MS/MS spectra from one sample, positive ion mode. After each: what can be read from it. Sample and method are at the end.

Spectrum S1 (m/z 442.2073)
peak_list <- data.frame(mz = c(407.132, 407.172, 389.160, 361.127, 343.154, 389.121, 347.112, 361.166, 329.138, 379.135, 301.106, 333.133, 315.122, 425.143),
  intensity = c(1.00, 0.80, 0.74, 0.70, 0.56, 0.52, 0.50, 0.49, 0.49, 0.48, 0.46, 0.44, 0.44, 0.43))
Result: The ion is C21H32NO9+. Retention time: 5.2 min.
Fragment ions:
  315.122: C18H19O5+
  329.138: C19H21O5+
  333.133: C18H21O6+
  343.154: C20H23O5+
  347.112: C18H19O7+
  361.127: C19H21O7+
  361.166: C20H25O6+
  389.160: C21H25O7+
  407.172: C21H27O8+

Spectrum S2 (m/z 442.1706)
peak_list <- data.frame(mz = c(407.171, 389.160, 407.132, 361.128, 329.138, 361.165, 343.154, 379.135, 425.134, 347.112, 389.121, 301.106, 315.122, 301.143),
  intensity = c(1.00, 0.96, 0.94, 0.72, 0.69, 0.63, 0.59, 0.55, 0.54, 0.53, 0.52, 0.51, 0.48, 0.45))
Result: C20H28NO10+; most likely C20H24O10 as [M+NH4]+. No structure assigned. Retention time: 5.2 min.
Fragment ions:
  301.106: C17H17O5+
  301.143: C18H21O4+
  315.122: C18H19O5+
  329.138: C19H21O5+
  347.112: C18H19O7+
  361.128: C19H21O7+
  407.132: C20H23O9+

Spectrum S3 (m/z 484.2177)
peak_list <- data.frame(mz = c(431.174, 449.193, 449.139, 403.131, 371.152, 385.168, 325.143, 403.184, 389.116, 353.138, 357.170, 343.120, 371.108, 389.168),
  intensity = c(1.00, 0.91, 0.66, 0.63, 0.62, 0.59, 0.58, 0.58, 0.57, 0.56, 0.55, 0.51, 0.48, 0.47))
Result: The ion is C23H34NO10+. Retention time: 5.2 min.

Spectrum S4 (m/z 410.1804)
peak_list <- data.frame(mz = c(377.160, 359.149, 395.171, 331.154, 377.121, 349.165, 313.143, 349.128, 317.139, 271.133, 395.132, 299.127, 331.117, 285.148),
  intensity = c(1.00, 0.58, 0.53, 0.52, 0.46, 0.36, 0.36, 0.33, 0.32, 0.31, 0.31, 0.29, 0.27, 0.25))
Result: C20H28NO8+; most likely C20H24O8 as [M+NH4]+. No structure assigned. A better scan would help confirm this. Retention time: 5.3 min.
Fragment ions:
  271.133: C17H19O3+
  285.148: C18H21O3+
  299.127: C18H19O4+
  313.143: C19H21O4+
  317.139: C18H21O5+
  331.117: C18H19O6+
  331.154: C19H23O5+
  349.128: C18H21O7+
  349.165: C19H25O6+

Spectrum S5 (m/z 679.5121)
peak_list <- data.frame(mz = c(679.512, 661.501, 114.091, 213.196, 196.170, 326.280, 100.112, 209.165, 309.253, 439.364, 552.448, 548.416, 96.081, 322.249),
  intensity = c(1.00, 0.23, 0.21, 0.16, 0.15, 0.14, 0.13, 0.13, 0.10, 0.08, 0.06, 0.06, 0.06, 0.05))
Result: C36H67N6O6+; most likely C36H66N6O6 as [M+H]+. No structure assigned. Retention time: 5.3 min.
Fragment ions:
  96.081: C6H10N+
  100.112: C6H14N+
  114.091: C6H12NO+
  196.170: C12H22NO+
  209.165: C12H21N2O+
  213.196: C12H25N2O+
  309.253: C18H33N2O2+
  322.249: C18H32N3O2+
  326.280: C18H36N3O2+
  439.364: C24H47N4O3+
  548.416: C30H54N5O4+
  552.448: C30H58N5O4+
  661.501: C36H65N6O5+
  679.512: C36H67N6O6+ precursor

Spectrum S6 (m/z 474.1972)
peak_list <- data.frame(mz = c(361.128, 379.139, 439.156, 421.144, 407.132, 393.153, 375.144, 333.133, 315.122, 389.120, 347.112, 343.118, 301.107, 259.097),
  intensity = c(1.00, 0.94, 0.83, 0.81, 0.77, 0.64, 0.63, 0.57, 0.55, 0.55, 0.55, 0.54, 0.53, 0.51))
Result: C21H32NO11+; most likely C21H28O11 as [M+NH4]+. No structure assigned. Retention time: 5.4 min.
Fragment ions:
  259.097: C15H15O4+
  315.122: C18H19O5+
  333.133: C18H21O6+
  343.118: C19H19O6+
  347.112: C18H19O7+
  361.128: C19H21O7+
  375.144: C20H23O7+
  379.139: C19H23O8+
  393.153: C20H25O8+
  407.132: C20H23O9+

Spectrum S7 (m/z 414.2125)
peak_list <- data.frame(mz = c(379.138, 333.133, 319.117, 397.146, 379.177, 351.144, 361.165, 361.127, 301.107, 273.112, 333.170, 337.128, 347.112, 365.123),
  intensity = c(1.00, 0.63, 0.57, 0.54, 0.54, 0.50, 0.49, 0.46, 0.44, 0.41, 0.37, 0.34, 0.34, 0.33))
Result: C20H32NO8+; most likely C20H28O8 as [M+NH4]+. No structure assigned. Retention time: 5.4 min.
Fragment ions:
  301.107: C17H17O5+
  319.117: C17H19O6+
  333.133: C18H21O6+
  333.170: C19H25O5+
  337.128: C17H21O7+
  351.144: C18H23O7+
  361.165: C20H25O6+
  379.177: C20H27O7+

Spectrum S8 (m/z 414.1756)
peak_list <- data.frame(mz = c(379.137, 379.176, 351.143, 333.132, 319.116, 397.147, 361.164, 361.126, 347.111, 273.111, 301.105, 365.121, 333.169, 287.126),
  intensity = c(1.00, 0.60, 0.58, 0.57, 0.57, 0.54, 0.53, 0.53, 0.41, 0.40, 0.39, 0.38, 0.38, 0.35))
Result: The ion is C19H28NO9+. A better scan would help confirm this. Retention time: 5.5 min.

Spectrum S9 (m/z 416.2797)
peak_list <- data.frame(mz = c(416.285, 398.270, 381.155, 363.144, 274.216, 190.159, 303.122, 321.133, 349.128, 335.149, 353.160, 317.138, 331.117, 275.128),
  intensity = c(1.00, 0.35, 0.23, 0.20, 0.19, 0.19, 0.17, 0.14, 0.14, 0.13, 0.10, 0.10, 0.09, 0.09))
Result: Losses from the precursor: H2O to 398.270. Retention time: 5.5 min.

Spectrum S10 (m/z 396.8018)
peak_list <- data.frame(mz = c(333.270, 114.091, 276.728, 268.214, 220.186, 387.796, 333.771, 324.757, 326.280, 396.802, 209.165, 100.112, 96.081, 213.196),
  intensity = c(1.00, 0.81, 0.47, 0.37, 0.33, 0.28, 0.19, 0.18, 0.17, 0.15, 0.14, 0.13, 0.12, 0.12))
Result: By mass alone: 114.091 C6H12NO+, 100.112 C6H14N+, 96.081 C6H10N+. Retention time: 5.5 min.

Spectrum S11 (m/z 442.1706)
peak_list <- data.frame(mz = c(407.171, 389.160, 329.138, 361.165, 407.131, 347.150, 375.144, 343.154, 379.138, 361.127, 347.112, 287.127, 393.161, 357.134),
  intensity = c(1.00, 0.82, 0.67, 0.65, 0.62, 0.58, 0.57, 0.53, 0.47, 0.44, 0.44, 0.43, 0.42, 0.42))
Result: C20H28NO10+; most likely C20H24O10 as [M+NH4]+. No structure assigned. Retention time: 5.6 min.
Fragment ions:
  287.127: C17H19O4+
  329.138: C19H21O5+
  347.112: C18H19O7+
  347.150: C19H23O6+
  361.127: C19H21O7+
  379.138: C19H23O8+

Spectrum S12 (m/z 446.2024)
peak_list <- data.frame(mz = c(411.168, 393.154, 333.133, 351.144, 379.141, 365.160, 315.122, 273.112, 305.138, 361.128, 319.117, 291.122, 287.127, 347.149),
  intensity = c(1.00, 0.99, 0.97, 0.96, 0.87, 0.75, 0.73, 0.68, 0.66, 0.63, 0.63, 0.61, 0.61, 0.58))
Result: C20H32NO10+; most likely C20H28O10 as [M+NH4]+. No structure assigned. Retention time: 5.7 min.
Fragment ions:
  287.127: C17H19O4+
  305.138: C17H21O5+
  315.122: C18H19O5+
  319.117: C17H19O6+
  333.133: C18H21O6+
  347.149: C19H23O6+
  351.144: C18H23O7+
  361.128: C19H21O7+
  365.160: C19H25O7+
  379.141: C19H23O8+
  393.154: C20H25O8+

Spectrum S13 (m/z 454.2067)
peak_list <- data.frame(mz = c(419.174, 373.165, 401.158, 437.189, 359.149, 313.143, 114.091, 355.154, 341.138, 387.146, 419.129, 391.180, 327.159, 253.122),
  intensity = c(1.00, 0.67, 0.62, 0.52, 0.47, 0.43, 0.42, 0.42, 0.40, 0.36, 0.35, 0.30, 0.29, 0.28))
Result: The ion is C22H32NO9+. Retention time: 5.7 min.
Fragment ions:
  313.143: C19H21O4+
  327.159: C20H23O4+
  341.138: C20H21O5+
  355.154: C21H23O5+
  359.149: C20H23O6+
  373.165: C21H25O6+
  387.146: C21H23O7+
  401.158: C22H25O7+

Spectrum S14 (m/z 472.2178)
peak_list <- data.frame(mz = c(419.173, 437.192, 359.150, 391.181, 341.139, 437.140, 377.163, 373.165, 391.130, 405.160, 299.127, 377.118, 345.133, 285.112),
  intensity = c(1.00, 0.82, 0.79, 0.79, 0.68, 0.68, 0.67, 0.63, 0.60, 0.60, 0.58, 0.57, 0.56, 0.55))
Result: C22H34NO10+; most likely C22H30O10 as [M+NH4]+. No structure assigned. Retention time: 5.7 min.

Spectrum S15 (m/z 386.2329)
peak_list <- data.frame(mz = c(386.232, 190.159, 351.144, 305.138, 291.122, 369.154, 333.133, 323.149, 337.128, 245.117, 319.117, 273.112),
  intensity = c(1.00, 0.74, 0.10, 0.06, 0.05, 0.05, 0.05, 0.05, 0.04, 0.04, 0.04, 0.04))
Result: Ion formula probably C23H32NO4+. Another ion of the same compound would help confirm this. Retention time: 5.8 min.
Fragment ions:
  190.159: C13H20N+
  245.117: C15H17O3+
  273.112: C16H17O4+
  386.232: C23H32NO4+ precursor

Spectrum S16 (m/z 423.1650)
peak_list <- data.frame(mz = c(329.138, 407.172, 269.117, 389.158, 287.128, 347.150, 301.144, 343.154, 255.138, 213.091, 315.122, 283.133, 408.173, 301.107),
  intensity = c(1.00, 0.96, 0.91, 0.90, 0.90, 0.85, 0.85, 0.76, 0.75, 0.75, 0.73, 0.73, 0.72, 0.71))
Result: Ion formula probably C21H27O9+. Retention time: 5.9 min.
Fragment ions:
  213.091: C14H13O2+
  255.138: C17H19O2+
  269.117: C17H17O3+
  283.133: C18H19O3+
  287.128: C17H19O4+
  301.107: C17H17O5+
  301.144: C18H21O4+
  315.122: C18H19O5+
  329.138: C19H21O5+
  343.154: C20H23O5+
  347.150: C19H23O6+

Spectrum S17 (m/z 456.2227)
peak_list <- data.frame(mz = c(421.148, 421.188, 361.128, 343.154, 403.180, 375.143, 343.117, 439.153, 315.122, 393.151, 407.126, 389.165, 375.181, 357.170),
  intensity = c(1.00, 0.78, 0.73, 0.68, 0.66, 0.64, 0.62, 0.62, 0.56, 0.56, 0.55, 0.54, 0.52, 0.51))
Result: The ion is C22H34NO9+. A better scan would help confirm this. Retention time: 5.9 min.

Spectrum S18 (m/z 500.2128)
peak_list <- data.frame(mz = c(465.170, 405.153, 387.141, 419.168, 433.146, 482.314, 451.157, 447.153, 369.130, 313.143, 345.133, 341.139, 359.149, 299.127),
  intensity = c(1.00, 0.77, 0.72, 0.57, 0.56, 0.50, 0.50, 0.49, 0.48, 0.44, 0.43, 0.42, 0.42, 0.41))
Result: Ion formula probably C23H34NO11+. A better scan would help confirm this. Retention time: 6.0 min.

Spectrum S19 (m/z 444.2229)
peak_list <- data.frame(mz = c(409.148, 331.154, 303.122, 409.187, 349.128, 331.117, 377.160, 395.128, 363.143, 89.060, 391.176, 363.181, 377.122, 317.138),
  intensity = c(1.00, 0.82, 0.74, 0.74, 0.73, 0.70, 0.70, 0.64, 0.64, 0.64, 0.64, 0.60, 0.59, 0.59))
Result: C21H34NO9+; most likely C21H30O9 as [M+NH4]+. No structure assigned. Retention time: 6.0 min.
Fragment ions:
  89.060: C4H9O2+
  317.138: C18H21O5+
  331.117: C18H19O6+
  331.154: C19H23O5+
  349.128: C18H21O7+
  363.143: C19H23O7+
  363.181: C20H27O6+
  377.160: C20H25O7+
  391.176: C21H27O7+
  409.187: C21H29O8+

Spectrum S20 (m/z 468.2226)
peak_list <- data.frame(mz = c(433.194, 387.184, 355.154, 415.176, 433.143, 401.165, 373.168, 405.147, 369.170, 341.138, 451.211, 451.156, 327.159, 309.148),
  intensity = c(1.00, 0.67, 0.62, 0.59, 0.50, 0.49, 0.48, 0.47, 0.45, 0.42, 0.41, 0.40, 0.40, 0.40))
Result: C23H34NO9+; most likely C23H30O9 as [M+NH4]+. No structure assigned. Retention time: 6.0 min.

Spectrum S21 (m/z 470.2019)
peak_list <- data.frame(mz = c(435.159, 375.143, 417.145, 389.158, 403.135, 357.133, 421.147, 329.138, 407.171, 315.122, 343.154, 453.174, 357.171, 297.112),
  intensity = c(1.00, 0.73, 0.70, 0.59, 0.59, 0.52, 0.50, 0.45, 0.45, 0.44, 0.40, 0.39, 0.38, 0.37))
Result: C22H32NO10+; most likely C22H28O10 as [M+NH4]+. No structure assigned. Retention time: 6.1 min.
Fragment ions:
  329.138: C19H21O5+
  343.154: C20H23O5+
  357.133: C20H21O6+
  357.171: C21H25O5+
  375.143: C20H23O7+
  389.158: C21H25O7+
  407.171: C21H27O8+
  453.174: C22H29O10+

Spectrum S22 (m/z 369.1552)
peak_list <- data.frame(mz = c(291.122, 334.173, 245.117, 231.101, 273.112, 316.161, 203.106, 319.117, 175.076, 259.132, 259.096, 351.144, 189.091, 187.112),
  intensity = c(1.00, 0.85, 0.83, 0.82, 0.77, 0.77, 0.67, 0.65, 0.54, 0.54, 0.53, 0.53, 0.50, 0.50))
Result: C18H25O8+; most likely C18H24O8 as [M+H]+. No structure assigned. Retention time: 6.2 min.
Fragment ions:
  175.076: C11H11O2+
  187.112: C13H15O+
  189.091: C12H13O2+
  203.106: C13H15O2+
  231.101: C14H15O3+
  245.117: C15H17O3+
  259.096: C15H15O4+
  259.132: C16H19O3+
  273.112: C16H17O4+
  291.122: C16H19O5+
  319.117: C17H19O6+
  351.144: C18H23O7+

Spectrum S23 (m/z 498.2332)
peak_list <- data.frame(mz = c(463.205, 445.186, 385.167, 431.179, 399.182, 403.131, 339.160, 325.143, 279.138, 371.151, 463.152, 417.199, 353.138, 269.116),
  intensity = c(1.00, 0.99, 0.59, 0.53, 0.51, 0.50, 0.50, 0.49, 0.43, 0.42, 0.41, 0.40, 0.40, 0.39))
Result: The ion is C24H36NO10+. Retention time: 6.2 min.

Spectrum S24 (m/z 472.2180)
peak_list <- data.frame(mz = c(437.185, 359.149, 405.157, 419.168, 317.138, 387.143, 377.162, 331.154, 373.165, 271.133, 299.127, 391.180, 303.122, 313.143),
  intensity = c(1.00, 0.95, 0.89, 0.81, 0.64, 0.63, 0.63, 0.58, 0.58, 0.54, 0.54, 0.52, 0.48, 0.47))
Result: The ion is C22H34NO10+. Retention time: 6.2 min.

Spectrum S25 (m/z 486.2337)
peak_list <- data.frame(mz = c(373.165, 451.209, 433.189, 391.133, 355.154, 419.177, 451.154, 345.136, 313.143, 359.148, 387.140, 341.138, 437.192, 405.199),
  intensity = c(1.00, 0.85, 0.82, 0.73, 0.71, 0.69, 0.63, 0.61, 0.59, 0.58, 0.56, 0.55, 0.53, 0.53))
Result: The ion is C23H36NO10+. Retention time: 6.4 min.

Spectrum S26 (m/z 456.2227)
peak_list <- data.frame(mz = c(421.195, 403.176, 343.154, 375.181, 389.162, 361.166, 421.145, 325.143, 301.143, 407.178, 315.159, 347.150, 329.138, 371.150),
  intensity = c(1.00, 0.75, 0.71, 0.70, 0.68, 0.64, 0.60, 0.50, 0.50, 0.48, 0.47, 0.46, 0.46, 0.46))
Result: The ion is C22H34NO9+. Retention time: 6.5 min.

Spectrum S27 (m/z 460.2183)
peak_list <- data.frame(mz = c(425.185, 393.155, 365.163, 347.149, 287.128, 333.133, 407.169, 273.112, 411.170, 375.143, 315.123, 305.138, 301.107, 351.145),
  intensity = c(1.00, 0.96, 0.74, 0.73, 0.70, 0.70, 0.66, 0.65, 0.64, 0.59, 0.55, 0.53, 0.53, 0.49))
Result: C21H34NO10+; most likely C21H30O10 as [M+NH4]+. No structure assigned. Retention time: 6.6 min.
Fragment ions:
  315.123: C18H19O5+
  333.133: C18H21O6+
  347.149: C19H23O6+
  351.145: C18H23O7+
  375.143: C20H23O7+
  393.155: C20H25O8+
  407.169: C21H27O8+

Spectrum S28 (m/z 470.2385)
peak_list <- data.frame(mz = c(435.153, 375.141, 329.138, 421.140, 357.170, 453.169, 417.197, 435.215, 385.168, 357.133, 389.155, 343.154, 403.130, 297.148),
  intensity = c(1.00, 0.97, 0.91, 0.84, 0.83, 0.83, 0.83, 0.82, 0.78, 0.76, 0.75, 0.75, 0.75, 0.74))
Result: The ion is C23H36NO9+. Much of the strong signal is not assigned to this ion. Retention time: 6.7 min.

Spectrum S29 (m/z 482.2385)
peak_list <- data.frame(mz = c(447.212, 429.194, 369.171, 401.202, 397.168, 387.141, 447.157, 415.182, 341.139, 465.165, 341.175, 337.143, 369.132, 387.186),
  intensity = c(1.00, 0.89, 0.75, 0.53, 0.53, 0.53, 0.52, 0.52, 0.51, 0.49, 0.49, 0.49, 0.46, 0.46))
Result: The ion is C24H36NO9+. Retention time: 6.7 min.

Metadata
Source given for the study: environmental samples
Mass spectrometer: Q Exactive
Study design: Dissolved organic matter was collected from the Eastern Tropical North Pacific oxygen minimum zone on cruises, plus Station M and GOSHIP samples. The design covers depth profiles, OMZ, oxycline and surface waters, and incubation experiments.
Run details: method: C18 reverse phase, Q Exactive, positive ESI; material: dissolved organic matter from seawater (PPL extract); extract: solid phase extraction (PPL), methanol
Data set: Lab ETNP 2017 and 2018
